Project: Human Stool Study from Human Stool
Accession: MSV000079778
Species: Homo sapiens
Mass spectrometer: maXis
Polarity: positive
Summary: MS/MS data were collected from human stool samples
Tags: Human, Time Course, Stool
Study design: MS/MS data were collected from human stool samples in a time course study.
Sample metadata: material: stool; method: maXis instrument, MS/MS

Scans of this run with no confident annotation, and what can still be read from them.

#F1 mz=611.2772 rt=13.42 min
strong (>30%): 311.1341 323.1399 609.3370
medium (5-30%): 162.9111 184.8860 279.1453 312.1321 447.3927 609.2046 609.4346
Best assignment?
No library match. No formula scored well.

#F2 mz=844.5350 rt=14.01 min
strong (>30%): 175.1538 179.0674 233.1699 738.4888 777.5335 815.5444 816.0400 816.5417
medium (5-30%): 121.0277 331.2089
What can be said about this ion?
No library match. No formula scored well. Mass differences fit CO to 816.5417.

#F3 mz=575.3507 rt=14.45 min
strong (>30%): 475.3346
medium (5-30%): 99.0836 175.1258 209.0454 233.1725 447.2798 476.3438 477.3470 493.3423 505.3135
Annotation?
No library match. No formula scored well.

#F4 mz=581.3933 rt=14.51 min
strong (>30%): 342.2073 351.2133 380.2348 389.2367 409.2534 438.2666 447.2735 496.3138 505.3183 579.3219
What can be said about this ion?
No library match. No formula scored well.

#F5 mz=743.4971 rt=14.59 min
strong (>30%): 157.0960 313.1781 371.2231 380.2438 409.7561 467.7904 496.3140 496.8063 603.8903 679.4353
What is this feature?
Best ion formula, uncertain: C39H72N2O9P+.

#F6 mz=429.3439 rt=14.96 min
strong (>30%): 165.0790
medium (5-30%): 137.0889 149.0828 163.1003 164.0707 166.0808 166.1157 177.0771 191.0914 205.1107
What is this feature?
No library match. No formula scored well.
